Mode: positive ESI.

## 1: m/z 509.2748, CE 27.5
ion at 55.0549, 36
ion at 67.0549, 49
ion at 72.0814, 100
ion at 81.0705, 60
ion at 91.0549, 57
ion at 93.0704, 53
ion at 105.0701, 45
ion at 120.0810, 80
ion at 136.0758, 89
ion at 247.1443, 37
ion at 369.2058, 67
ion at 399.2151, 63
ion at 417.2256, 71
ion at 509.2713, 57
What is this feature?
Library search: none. No confident formula. By mass alone: 136.0758 C8H10NO+, 120.0810 C8H10N+, 105.0701 C8H9+, 93.0704 C7H9+, 91.0549 C7H7+, 81.0705 C6H9+. Often a marker: 136.0758 (tyrosine immonium), 120.0810 (phenylalanine immonium), 91.0549 (benzyl or tropylium); isomers are possible.

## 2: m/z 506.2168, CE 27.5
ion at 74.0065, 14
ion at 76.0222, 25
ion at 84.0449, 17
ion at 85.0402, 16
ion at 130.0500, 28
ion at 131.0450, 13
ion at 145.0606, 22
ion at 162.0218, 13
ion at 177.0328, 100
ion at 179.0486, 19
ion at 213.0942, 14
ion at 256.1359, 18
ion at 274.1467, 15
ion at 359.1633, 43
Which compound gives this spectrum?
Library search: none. No confident formula. By mass alone: 145.0606 C5H9N2O3+, 130.0500 C5H8NO3+, 85.0402 C3H5N2O+, 84.0449 C4H6NO+. Often a marker: 84.0449 (glutamate or glutamine fragment); isomers are possible.

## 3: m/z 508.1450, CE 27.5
ion at 69.9769, 37
ion at 137.0233, 100 [C7H5O3+]
ion at 297.0747, 45
ion at 299.0538, 35
ion at 311.0545, 35
ion at 325.0708, 36 [C18H13O6+]
ion at 328.0821, 52 [C17H14NO6+]
ion at 329.0656, 41 [C17H13O7+]
ion at 340.0807, 39
ion at 341.0646, 36
ion at 345.0604, 35 [C17H13O8+]
ion at 346.2235, 64
ion at 388.1010, 41 [C16H20O11+•]
ion at 490.1353, 87 [C23H24NO11+ loss of H2O]
Identity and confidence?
Best ion formula, uncertain: C23H26NO12+.

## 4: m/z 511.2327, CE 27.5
ion at 91.0547, 8 [C7H7+]
ion at 94.0418, 5
ion at 122.0363, 11 [C7H6O2+•]
ion at 131.0492, 6 [C9H7O+]
ion at 137.0597, 100 [C8H9O2+]
ion at 151.0753, 25 [C9H11O2+]
ion at 163.0753, 11 [C10H11O2+]
ion at 165.0700, 5 [C13H9+]
ion at 189.0908, 5 [C12H13O2+]
ion at 195.0801, 7 [C14H11O+]
ion at 203.1061, 5 [C13H15O2+]
ion at 255.1016, 5 [C16H15O3+]
ion at 285.1120, 11 [C17H17O4+]
ion at 287.1277, 11 [C17H19O4+]
What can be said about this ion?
Best ion formula, uncertain: C29H35O8+.

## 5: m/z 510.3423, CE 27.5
ion at 57.0707, 3 [C4H9+]
ion at 65.0391, 2
ion at 70.0658, 13 [C4H8N+]
ion at 86.0966, 2
ion at 88.0759, 2
ion at 132.1017, 6 [C6H14NO2+]
ion at 146.1176, 6 [C7H16NO2+]
ion at 149.0233, 53 [C8H5O3+]
ion at 193.0494, 55 [C10H9O4+]
ion at 237.0755, 70 [C12H13O5+]
ion at 256.2635, 2
ion at 300.2893, 29
ion at 448.3058, 3 [C26H42NO5+ loss of C2H6O2]
ion at 510.3420, 100 [precursor]
Which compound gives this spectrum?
Best ion formula, uncertain: C28H48NO7+.
Candidates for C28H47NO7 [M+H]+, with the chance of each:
- CCCCCCCCCCCCN(CCOCCO)CCOC(=O)c1ccc(C(=O)OCCO)cc1 (in silico): 17%
- other: 83%

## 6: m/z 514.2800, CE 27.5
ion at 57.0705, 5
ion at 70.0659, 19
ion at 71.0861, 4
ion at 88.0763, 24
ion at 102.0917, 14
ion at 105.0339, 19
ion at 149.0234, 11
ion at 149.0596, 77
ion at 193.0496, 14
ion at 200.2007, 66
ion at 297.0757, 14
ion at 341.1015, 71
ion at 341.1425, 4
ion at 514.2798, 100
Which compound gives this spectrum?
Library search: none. No confident formula. By mass alone: 149.0234 C8H5O3+, 102.0917 C5H12NO+, 88.0763 C4H10NO+, 71.0861 C5H11+.

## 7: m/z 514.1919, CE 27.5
ion at 69.0342, 2
ion at 81.0342, 2
ion at 85.0290, 6 [C4H5O2+]
ion at 87.0082, 2
ion at 91.0548, 100 [C7H7+]
ion at 97.0289, 3
ion at 105.0185, 2
ion at 109.0287, 3
ion at 127.0391, 4 [C6H7O3+]
ion at 167.0853, 2
ion at 185.0964, 3
ion at 213.0906, 3
ion at 231.1015, 3
Identity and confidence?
Best ion formula, uncertain: C23H32NO12+.

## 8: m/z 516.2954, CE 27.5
ion at 67.0550, 5 [C5H7+]
ion at 79.0549, 4 [C6H7+]
ion at 81.0705, 5 [C6H9+]
ion at 91.0548, 3
ion at 93.0703, 5 [C7H9+]
ion at 95.0859, 4
ion at 97.0288, 2
ion at 105.0704, 2
ion at 107.0857, 3
ion at 121.1012, 2
ion at 124.0394, 100 [C6H6NO2+]
ion at 172.9524, 3
ion at 210.9768, 4
ion at 460.2130, 3
What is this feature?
C29H42NO7+; most likely C29H41NO7 as [M+H]+. No structure assigned.

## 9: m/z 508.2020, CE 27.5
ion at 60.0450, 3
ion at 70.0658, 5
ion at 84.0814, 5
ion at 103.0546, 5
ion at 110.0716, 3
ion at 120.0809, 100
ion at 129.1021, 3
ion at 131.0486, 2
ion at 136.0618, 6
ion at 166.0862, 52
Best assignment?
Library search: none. No confident formula. By mass alone: 136.0618 C5H6N5+, 120.0809 C8H10N+, 103.0546 C8H7+. Often a marker: 120.0809 (phenylalanine immonium); isomers are possible.

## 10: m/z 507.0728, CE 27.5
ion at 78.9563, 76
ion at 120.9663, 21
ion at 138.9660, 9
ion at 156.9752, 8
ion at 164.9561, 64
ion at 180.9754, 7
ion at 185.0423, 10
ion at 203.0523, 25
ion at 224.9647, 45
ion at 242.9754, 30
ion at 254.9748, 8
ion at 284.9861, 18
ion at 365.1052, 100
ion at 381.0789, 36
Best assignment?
Reads as inorganic or metal-containing ion.

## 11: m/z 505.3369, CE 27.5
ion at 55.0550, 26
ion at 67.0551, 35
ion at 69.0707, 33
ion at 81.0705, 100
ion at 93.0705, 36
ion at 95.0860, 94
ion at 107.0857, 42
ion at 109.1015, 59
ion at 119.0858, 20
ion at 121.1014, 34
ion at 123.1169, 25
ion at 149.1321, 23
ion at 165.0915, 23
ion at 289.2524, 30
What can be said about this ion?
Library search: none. No confident formula. By mass alone: 165.0915 C10H13O2+, 123.1169 C9H15+, 121.1014 C9H13+, 119.0858 C9H11+, 109.1015 C8H13+, 107.0857 C8H11+, 95.0860 C7H11+, 93.0705 C7H9+, 81.0705 C6H9+.

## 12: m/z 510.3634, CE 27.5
ion at 57.0707, 100 [C4H9+]
ion at 67.0549, 34 [C5H7+]
ion at 71.0862, 81 [C5H11+]
ion at 81.0705, 51 [C6H9+]
ion at 83.0861, 31 [C6H11+]
ion at 85.0289, 33 [C4H5O2+]
ion at 85.1017, 40 [C6H13+]
ion at 95.0860, 67 [C7H11+]
ion at 97.0288, 29 [C5H5O2+]
ion at 109.1016, 27 [C8H13+]
ion at 127.0389, 36 [C6H7O3+]
ion at 239.2368, 96 [C16H31O+]
ion at 383.2780, 57
ion at 401.2902, 96 [C22H41O6+]
Best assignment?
Tentatively CCCCCCCCCCCCCCCC(=O)OCC1OC(OCC(O)CO)C(O)C(O)C1O or a related isomer (C25H48O9, [M+NH4]+).
Candidates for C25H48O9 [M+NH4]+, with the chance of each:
- CCCCCCCCCCCCCCCC(=O)OCC1OC(OCC(O)CO)C(O)C(O)C1O: 23%
- other: 77%

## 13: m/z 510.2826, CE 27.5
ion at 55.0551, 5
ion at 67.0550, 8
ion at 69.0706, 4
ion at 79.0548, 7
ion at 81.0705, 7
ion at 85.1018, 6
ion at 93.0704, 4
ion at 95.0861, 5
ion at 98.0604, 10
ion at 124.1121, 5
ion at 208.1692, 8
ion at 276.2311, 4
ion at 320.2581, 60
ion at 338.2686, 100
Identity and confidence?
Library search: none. No confident formula. By mass alone: 98.0604 C5H8NO+, 85.1018 C6H13+, 81.0705 C6H9+, 79.0548 C6H7+.

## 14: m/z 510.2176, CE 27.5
ion at 69.0342, 11 [C4H5O+]
ion at 71.0499, 29 [C4H7O+]
ion at 83.0496, 7 [C5H7O+]
ion at 85.0290, 39 [C4H5O2+]
ion at 125.0598, 17 [C7H9O2+]
ion at 129.0546, 16 [C6H9O3+]
ion at 147.0651, 6 [C6H11O4+]
ion at 153.0545, 41 [C8H9O3+]
ion at 154.0624, 13 [C8H10O3+•]
ion at 170.0573, 8
ion at 185.0807, 100 [C9H13O4+]
ion at 197.0815, 6 [C10H13O4+]
ion at 209.0811, 6 [C11H13O4+]
ion at 277.1072, 11 [C15H17O5+]
Which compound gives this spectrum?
Tentatively COc1cc(OC2OC(CO)C(O)C(O)C2OC2OC(C)C(O)C(O)C2O)cc(OC)c1OC or a related isomer (C21H32O13, [M+NH4]+).

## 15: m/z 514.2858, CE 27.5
ion at 81.0341, 99 [C5H5O+]
ion at 83.0861, 23 [C6H11+]
ion at 91.0547, 13 [C7H7+]
ion at 95.0496, 30 [C6H7O+]
ion at 105.0701, 13 [C8H9+]
ion at 111.0809, 12 [C7H11O+]
ion at 119.0856, 13 [C9H11+]
ion at 157.1015, 12 [C12H13+]
ion at 175.1117, 17 [C12H15O+]
ion at 193.1222, 86 [C12H17O2+]
ion at 267.1588, 43 [C15H23O4+]
ion at 285.1693, 100
ion at 309.1693, 11
ion at 373.1389, 26
Best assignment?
C22H44NO12+; most likely C22H40O12 as [M+NH4]+. No structure assigned.

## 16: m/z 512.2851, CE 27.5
ion at 70.0658, 5
ion at 81.0705, 5 [C6H9+]
ion at 105.0701, 7 [C8H9+]
ion at 119.0856, 5 [C9H11+]
ion at 147.0807, 5 [C10H11O+]
ion at 185.1326, 6 [C14H17+]
ion at 195.1167, 14 [C15H15+]
ion at 210.1405, 5
ion at 227.1797, 6 [C17H23+]
ion at 241.1941, 7
ion at 251.1797, 10 [C19H23+]
ion at 269.1897, 100 [C19H25O+]
ion at 315.1949, 14
ion at 333.2053, 13
What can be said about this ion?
C26H42NO9+; most likely C26H38O9 as [M+NH4]+. No structure assigned. Class: Prenol lipids.
Candidates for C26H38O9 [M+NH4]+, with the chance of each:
- Paniculoside III, C=C1C(=O)C23CCC4C(C)(C(=O)OC5OC(CO)C(O)C(O)C5O)CCCC4(C)C2C(O)CC1C3: 14%
- other: 86%

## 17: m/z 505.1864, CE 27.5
ion at 55.0187, 24 [C3H3O+]
ion at 91.0547, 11 [C7H7+]
ion at 103.0545, 12 [C8H7+]
ion at 131.0491, 34 [C9H7O+]
ion at 137.0596, 56 [C8H9O2+]
ion at 160.0517, 11 [C10H8O2+•]
ion at 161.0595, 10 [C10H9O2+]
ion at 172.0516, 14 [C11H8O2+•]
ion at 175.0753, 16 [C11H11O2+]
ion at 185.0594, 24 [C12H9O2+]
ion at 203.0701, 100 [C12H11O3+]
ion at 215.0698, 18 [C13H11O3+]
ion at 457.1645, 22 [C28H25O6+ loss of CH4O2]
ion at 469.1645, 20 [C29H25O6+ loss of 2 H2O]
Annotation?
C29H29O8+; most likely C29H28O8 as [M+H]+. No structure assigned.

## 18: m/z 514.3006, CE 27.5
ion at 62.0608, 100 [C2H8NO+]
ion at 67.0549, 11 [C5H7+]
ion at 79.0549, 11 [C6H7+]
ion at 81.0705, 15 [C6H9+]
ion at 91.0546, 12 [C7H7+]
ion at 95.0861, 9 [C7H11+]
ion at 105.0701, 9 [C8H9+]
ion at 398.2676, 9
ion at 414.2635, 20 [C25H36NO4+]
ion at 442.2563, 10 [C23H38O8+•]
ion at 460.2682, 11 [C23H40O9+•]
ion at 478.2798, 11 [C26H40NO7+ loss of 2 H2O]
ion at 496.2900, 42
ion at 514.3016, 13 [precursor]
Best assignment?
Best ion formula, uncertain: C26H44NO9+.

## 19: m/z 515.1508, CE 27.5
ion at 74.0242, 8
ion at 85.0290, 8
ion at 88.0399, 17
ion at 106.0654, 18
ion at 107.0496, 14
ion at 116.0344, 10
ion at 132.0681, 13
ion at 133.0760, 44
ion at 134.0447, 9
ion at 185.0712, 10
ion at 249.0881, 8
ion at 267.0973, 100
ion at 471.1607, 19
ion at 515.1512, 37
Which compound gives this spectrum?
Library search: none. No confident formula. By mass alone: 133.0760 C8H9N2+, 116.0344 C4H6NO3+, 107.0496 C7H7O+, 106.0654 C7H8N+, 88.0399 C3H6NO2+, 85.0290 C4H5O2+, 74.0242 C2H4NO2+.

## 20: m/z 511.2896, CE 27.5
ion at 67.0550, 64 [C5H7+]
ion at 69.0342, 38 [C4H5O+]
ion at 79.0549, 60 [C6H7+]
ion at 81.0341, 70 [C5H5O+]
ion at 81.0705, 100 [C6H9+]
ion at 91.0547, 62 [C7H7+]
ion at 93.0703, 65 [C7H9+]
ion at 95.0860, 52 [C7H11+]
ion at 105.0701, 64 [C8H9+]
ion at 107.0857, 38 [C8H11+]
ion at 119.0857, 40 [C9H11+]
ion at 133.1010, 34 [C10H13+]
ion at 275.2005, 63 [C18H27O2+]
ion at 349.2372, 55 [C21H33O4+]
What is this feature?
Best ion formula, uncertain: C27H43O9+.

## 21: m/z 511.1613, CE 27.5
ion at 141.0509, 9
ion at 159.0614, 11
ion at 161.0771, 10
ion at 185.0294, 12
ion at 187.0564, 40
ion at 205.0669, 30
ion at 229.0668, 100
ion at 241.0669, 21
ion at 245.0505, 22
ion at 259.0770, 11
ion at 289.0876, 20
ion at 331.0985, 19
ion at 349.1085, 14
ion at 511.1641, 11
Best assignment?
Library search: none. No confident formula. Mass differences fit C6H10O5 to 349.1085, C6H12O6 to 331.0985, C12H20O10 to 187.0564.

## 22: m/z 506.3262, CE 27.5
ion at 70.0658, 100 [C4H8N+]
ion at 91.0548, 47 [C7H7+]
ion at 93.0704, 44 [C7H9+]
ion at 100.0761, 47 [C5H10NO+]
ion at 105.0702, 94 [C8H9+]
ion at 119.0856, 46 [C9H11+]
ion at 128.0706, 76 [C6H10NO2+]
ion at 143.0855, 47 [C11H11+]
ion at 145.1010, 56 [C11H13+]
ion at 154.0864, 41 [C8H12NO2+]
ion at 157.1012, 49 [C12H13+]
ion at 233.1539, 44 [C15H21O2+]
ion at 488.3162, 77 [C32H42NO3+ loss of H2O]
ion at 506.3264, 45 [precursor]
What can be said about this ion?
Best ion formula, uncertain: C32H44NO4+.

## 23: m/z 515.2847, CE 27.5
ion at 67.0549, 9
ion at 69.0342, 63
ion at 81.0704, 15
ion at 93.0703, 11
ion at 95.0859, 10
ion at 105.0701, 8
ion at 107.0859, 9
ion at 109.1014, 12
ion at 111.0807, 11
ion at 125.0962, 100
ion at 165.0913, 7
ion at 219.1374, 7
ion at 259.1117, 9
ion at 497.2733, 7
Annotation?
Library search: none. No confident formula. By mass alone: 165.0913 C10H13O2+, 125.0962 C8H13O+, 111.0807 C7H11O+, 109.1014 C8H13+, 107.0859 C8H11+, 105.0701 C8H9+, 95.0859 C7H11+, 93.0703 C7H9+, 81.0704 C6H9+.

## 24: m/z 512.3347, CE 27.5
ion at 60.0816, 15 [C3H10N+]
ion at 71.0736, 6
ion at 86.0969, 40 [C5H12N+]
ion at 98.9845, 4
ion at 104.1073, 100 [C5H14NO+]
ion at 124.9999, 24 [C2H6O4P+]
ion at 184.0733, 61 [C5H15NO4P+]
ion at 494.3238, 6 [C24H49NO7P+ loss of H2O]
ion at 512.3344, 31 [precursor]
Annotation?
Tentatively the lipid LPC 16:0;O (C24H50NO8P, [M+H]+).

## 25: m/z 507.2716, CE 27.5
ion at 67.0550, 48 [C5H7+]
ion at 69.0705, 14 [C5H9+]
ion at 79.0549, 25 [C6H7+]
ion at 81.0704, 45 [C6H9+]
ion at 89.0602, 16 [C4H9O2+]
ion at 91.0548, 18 [C7H7+]
ion at 93.0704, 35 [C7H9+]
ion at 95.0860, 35 [C7H11+]
ion at 98.9846, 52 [H4O4P+]
ion at 107.0859, 20 [C8H11+]
ion at 121.1013, 15 [C9H13+]
ion at 155.0104, 19 [C3H8O5P+]
ion at 261.2213, 15 [C18H29O+]
ion at 335.2578, 100 [C21H35O3+]
What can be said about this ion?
Probably LPG 18:3, C24H43O9P, as [M+H]+.

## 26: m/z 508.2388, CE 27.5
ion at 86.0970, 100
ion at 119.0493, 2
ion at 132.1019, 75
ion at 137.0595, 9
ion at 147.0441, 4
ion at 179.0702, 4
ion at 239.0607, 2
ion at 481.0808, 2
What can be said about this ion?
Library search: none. No confident formula. By mass alone: 132.1019 C6H14NO2+, 86.0970 C5H12N+. Often a marker: 86.0970 (leucine or isoleucine immonium); isomers are possible.

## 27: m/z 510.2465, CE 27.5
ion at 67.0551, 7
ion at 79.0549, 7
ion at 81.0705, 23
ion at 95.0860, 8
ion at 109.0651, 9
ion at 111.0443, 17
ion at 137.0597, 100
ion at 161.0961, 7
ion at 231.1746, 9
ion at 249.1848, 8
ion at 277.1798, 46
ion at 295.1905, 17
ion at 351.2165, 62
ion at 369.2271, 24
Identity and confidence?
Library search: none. Ranked ion formulas (unconfirmed): C22H41NO10P+ 0.14. By mass alone: 161.0961 C11H13O+, 111.0443 C6H7O2+, 109.0651 C7H9O+, 95.0860 C7H11+.

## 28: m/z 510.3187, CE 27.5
ion at 60.0816, 15 [C3H10N+]
ion at 71.0737, 6
ion at 86.0970, 41 [C5H12N+]
ion at 98.9847, 3
ion at 104.1073, 100 [C5H14NO+]
ion at 124.9999, 24 [C2H6O4P+]
ion at 184.0733, 58 [C5H15NO4P+]
ion at 492.3084, 6 [C24H47NO7P+ loss of H2O]
ion at 510.3189, 23 [precursor]
What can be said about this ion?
Tentatively the lipid LPC 16:1;O (C24H48NO8P, [M+H]+).

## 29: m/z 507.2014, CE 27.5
ion at 91.0547, 47 [C7H7+]
ion at 119.0493, 31 [C8H7O+]
ion at 137.0596, 100 [C8H9O2+]
ion at 149.0596, 20 [C9H9O2+]
ion at 151.0753, 92 [C9H11O2+]
ion at 175.0753, 12 [C11H11O2+]
ion at 199.0752, 61 [C13H11O2+]
ion at 259.0967, 12 [C15H15O4+]
ion at 291.1009, 22
ion at 321.1118, 21 [C20H17O4+]
ion at 323.1273, 29
ion at 335.1281, 28 [C21H19O4+]
ion at 418.1399, 14
ion at 459.1814, 15 [C28H27O6+ loss of CH4O2]
Best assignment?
C29H31O8+; most likely C29H30O8 as [M+H]+. No structure assigned.

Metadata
Source given for the study: Passiflora edulis
Mass spectrometer: Q Exactive
Study: Reference metabolome of Passiflora edulis, several tissues, redundant spectra removed
